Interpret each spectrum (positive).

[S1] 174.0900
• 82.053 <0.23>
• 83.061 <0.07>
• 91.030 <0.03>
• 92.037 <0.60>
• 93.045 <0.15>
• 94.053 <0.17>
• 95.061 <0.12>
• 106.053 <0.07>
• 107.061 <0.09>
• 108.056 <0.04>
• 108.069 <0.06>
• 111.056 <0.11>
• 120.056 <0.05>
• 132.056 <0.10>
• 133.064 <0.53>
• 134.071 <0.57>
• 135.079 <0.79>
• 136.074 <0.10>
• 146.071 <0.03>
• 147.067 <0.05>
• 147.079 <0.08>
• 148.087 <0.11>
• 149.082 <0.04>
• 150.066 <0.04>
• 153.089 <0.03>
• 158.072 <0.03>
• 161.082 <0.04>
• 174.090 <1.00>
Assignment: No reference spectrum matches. No confident formula. Low-mass fragments fit 107.061 C6H7N2+, 95.061 C5H7N2+. tR 7.3 min.

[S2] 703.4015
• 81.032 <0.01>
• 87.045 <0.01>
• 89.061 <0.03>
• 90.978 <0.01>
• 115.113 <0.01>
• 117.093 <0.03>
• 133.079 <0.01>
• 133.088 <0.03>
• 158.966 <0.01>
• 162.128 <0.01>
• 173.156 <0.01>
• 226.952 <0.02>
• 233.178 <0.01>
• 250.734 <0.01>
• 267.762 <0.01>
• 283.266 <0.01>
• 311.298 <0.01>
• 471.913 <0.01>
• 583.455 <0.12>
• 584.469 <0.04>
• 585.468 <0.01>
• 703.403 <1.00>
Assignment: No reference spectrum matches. No confident formula. Low-mass fragments fit 162.128 C11H16N+, 87.045 C4H7O2+. tR 7.3 min.

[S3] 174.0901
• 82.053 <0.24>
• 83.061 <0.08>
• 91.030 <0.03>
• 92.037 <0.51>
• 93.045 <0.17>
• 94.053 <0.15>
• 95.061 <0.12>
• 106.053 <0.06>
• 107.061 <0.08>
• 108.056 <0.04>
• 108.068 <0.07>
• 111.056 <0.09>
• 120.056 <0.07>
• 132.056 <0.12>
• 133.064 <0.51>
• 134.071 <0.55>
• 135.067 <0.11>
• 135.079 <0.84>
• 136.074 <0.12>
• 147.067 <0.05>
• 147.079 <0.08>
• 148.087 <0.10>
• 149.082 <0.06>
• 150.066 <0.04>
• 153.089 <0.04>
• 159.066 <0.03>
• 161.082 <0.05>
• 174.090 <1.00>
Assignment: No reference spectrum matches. No confident formula. Low-mass fragments fit 132.056 C7H6N3+, 107.061 C6H7N2+. tR 7.2 min.

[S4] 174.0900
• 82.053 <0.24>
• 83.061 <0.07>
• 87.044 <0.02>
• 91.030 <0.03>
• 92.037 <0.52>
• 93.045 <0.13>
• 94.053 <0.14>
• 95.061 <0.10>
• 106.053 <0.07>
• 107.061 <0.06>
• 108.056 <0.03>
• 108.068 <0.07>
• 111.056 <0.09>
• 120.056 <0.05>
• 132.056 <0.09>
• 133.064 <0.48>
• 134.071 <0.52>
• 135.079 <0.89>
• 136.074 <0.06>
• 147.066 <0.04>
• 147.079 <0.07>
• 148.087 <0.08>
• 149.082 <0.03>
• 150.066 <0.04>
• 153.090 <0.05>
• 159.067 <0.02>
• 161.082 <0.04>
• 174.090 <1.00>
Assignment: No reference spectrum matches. No confident formula. Low-mass fragments fit 132.056 C7H6N3+, 107.061 C6H7N2+, 95.061 C5H7N2+. tR 6.9 min.

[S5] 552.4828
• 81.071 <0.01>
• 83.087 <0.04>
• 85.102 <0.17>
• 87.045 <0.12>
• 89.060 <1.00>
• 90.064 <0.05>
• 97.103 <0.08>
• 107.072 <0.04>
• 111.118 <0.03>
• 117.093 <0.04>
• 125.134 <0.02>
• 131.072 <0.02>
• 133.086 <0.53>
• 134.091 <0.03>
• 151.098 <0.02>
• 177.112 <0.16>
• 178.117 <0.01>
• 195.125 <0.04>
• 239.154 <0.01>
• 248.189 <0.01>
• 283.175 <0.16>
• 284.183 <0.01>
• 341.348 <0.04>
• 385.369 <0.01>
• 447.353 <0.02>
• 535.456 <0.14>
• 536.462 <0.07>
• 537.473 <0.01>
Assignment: Likely CCCCCCCCCCCCCCCCCCOCCOCCOCCOCCOCCOCCO or a close isomer (C30H62O7, [M+NH4]+). Likely class: Organooxygen compounds. tR 7.1 min.
Candidates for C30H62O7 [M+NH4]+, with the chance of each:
CCCCCCCCCCCCCCCCCCOCCOCCOCCOCCOCCOCCO (71%)
something else (29%)

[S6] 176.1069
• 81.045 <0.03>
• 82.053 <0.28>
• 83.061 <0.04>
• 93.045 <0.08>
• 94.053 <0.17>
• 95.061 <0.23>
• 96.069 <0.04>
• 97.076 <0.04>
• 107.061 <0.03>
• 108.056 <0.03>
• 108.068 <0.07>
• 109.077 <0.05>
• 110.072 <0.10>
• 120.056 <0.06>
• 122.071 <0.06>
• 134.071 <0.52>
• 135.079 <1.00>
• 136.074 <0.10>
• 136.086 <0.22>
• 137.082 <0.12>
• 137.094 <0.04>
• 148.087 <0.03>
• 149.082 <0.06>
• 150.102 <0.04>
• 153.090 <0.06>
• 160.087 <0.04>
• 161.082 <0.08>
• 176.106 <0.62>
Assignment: Best ion formula, uncertain: C11H14NO+. This spectrum alone may not be enough to confirm it. tR 7.1 min.

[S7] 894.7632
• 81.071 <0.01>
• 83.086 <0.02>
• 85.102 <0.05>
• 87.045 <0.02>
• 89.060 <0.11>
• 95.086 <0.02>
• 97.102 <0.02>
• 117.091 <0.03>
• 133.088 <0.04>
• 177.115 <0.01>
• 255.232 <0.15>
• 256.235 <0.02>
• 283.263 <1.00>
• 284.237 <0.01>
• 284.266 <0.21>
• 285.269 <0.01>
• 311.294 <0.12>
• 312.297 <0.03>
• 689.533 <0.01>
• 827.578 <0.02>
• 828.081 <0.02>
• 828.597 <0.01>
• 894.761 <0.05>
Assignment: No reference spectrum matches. No confident formula. Low-mass fragments fit 89.060 C4H9O2+, 85.102 C6H13+. tR 7.1 min.

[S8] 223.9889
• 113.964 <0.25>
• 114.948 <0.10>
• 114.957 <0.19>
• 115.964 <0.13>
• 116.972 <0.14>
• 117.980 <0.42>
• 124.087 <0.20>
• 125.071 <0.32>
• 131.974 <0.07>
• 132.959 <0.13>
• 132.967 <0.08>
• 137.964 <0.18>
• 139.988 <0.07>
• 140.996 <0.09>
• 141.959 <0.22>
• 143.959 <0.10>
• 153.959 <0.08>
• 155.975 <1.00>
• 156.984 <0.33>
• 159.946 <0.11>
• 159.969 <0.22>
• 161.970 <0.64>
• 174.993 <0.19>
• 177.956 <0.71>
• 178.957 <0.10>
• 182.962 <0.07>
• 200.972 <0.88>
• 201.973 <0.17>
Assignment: Reads as inorganic or metal-containing ion. tR 7.8 min.

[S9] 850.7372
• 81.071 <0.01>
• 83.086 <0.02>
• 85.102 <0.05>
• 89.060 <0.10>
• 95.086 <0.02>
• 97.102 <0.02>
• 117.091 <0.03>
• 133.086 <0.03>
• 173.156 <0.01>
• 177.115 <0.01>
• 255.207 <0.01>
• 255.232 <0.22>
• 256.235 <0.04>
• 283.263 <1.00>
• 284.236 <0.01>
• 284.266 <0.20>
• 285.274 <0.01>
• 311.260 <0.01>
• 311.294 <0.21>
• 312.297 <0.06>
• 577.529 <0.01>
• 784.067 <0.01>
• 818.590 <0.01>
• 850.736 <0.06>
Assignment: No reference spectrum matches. No confident formula. Low-mass fragments fit 89.060 C4H9O2+, 85.102 C6H13+. tR 7.6 min.

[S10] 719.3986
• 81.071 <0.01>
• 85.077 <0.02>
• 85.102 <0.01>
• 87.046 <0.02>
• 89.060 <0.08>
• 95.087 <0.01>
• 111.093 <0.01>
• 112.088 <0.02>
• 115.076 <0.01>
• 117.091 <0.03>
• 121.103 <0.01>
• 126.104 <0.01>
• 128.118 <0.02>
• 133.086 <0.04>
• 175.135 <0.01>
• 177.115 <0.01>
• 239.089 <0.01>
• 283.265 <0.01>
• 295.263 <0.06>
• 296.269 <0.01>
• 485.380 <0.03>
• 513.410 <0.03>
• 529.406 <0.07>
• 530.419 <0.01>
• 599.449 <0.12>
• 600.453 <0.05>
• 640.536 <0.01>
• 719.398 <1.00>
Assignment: Best ion formula, uncertain: C37H60NaO12+. This scan alone may not settle the call. tR 6.9 min.

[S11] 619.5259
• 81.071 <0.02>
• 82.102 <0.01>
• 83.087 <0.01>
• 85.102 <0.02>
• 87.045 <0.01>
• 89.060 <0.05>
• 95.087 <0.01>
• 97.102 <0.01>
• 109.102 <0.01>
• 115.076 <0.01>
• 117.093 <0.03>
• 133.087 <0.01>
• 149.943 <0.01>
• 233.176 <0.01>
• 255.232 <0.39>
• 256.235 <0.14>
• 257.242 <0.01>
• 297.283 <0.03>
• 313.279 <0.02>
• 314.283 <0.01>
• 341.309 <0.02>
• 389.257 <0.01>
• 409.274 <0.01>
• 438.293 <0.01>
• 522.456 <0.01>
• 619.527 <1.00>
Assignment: Best ion formula, uncertain: C37H72NaO5+. tR 7.6 min.

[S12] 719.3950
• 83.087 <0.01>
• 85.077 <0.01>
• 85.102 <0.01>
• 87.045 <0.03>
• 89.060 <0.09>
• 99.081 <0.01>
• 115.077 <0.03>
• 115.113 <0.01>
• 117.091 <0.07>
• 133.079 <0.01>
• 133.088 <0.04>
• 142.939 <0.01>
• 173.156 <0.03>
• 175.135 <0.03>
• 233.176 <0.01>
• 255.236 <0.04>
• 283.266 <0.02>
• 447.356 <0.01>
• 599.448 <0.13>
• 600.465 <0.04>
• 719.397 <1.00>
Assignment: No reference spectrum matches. No confident formula. Low-mass fragments fit 115.113 C7H15O+, 99.081 C6H11O+, 89.060 C4H9O2+, 85.102 C6H13+. Often a marker: 89.060 (polyethylene glycol unit); isomers are possible. tR 7.3 min.

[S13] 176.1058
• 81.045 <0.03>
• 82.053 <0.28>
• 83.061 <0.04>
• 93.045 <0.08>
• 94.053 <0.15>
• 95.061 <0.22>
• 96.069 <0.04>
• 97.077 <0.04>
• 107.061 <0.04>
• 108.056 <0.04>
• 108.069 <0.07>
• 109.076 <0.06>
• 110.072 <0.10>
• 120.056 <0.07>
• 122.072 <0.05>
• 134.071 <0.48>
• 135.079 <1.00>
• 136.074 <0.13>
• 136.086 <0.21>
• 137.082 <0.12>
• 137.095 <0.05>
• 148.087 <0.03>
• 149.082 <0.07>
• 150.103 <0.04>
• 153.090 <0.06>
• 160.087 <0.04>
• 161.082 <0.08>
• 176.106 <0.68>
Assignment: Best ion formula, uncertain: C11H14NO+. This spectrum alone may not be enough to confirm it. tR 7.4 min.

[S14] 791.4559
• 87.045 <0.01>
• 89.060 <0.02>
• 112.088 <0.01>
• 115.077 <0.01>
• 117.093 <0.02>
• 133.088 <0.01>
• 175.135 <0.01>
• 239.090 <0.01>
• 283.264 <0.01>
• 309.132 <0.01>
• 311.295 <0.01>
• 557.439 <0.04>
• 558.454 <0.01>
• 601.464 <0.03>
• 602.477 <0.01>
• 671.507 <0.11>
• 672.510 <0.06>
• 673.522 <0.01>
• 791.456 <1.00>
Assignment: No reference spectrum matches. No confident formula. Low-mass fragments fit 89.060 C4H9O2+, 87.045 C4H7O2+. Often a marker: 89.060 (polyethylene glycol unit); isomers are possible. tR 7.0 min.

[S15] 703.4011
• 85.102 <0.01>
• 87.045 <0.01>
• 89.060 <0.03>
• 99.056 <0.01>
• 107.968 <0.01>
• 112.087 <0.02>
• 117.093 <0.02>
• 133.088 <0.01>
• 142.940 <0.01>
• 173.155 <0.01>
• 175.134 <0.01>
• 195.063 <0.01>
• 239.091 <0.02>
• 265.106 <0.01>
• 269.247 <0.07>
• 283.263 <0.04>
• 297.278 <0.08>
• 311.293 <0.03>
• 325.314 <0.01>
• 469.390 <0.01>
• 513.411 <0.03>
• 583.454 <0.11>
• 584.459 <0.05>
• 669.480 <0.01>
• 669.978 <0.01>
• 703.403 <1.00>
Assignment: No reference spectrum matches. No confident formula. Low-mass fragments fit 99.056 C4H7N2O+, 89.060 C4H9O2+, 87.045 C4H7O2+. Often a marker: 89.060 (polyethylene glycol unit); isomers are possible. tR 7.0 min.

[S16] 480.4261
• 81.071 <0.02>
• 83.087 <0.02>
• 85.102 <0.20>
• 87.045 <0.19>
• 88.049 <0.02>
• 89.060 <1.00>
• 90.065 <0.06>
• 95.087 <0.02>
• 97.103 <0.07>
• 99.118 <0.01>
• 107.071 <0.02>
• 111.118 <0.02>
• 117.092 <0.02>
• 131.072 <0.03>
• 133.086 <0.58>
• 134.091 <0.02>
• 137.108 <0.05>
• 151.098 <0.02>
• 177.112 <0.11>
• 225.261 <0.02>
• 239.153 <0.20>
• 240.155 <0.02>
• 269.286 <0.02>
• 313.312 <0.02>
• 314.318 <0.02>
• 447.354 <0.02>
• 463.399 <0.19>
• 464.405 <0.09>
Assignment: [M+NH4]+ of C26H54O6; a weak lead is 2-[2-[2-[2-(2-hexadecoxyethoxy)ethoxy]ethoxy]ethoxy]ethanol, CCCCCCCCCCCCCCCCOCCOCCOCCOCCOCCO or something close to it. tR 6.9 min.
Candidates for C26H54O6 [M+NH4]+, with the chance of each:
2-[2-[2-[2-(2-hexadecoxyethoxy)ethoxy]ethoxy]ethoxy]ethanol, CCCCCCCCCCCCCCCCOCCOCCOCCOCCOCCO (56%)
something else (44%)

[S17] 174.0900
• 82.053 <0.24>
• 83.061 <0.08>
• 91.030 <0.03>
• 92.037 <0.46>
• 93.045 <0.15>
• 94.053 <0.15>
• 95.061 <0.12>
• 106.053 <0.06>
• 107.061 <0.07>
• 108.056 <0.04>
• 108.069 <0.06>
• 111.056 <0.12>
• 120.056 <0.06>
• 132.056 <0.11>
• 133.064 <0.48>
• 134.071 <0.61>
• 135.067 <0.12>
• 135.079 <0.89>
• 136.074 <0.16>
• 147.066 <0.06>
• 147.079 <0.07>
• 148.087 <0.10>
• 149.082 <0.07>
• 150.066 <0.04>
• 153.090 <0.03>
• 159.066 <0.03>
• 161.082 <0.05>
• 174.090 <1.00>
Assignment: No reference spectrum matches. No confident formula. Low-mass fragments fit 107.061 C6H7N2+, 95.061 C5H7N2+. tR 7.5 min.

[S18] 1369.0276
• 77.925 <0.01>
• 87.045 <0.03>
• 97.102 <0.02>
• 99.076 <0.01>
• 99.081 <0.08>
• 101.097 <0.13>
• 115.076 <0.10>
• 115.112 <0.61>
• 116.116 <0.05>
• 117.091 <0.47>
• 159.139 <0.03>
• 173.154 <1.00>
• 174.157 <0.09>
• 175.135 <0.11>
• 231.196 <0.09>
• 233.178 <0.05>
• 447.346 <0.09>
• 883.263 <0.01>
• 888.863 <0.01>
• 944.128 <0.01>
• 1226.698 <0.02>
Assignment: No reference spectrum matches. No confident formula. Low-mass fragments fit 115.112 C7H15O+, 115.076 C6H11O2+, 101.097 C6H13O+, 99.081 C6H11O+. tR 7.3 min.

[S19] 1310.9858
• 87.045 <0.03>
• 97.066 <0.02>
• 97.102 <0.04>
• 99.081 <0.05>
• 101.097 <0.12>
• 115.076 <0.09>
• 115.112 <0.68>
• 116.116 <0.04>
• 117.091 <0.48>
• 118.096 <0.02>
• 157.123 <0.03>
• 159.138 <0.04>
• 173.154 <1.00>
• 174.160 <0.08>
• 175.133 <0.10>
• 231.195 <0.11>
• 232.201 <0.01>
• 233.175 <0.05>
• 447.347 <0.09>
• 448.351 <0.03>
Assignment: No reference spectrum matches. No confident formula. Low-mass fragments fit 117.091 C6H13O2+, 115.112 C7H15O+, 115.076 C6H11O2+, 101.097 C6H13O+, 99.081 C6H11O+. tR 6.9 min.

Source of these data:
Species named by the depositors: Homo sapiens
Acquired on: Q Exactive
Preparation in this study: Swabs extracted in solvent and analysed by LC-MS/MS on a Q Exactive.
Area: passenger
Material: car surface swab
Data set: MS Group 3 through 3
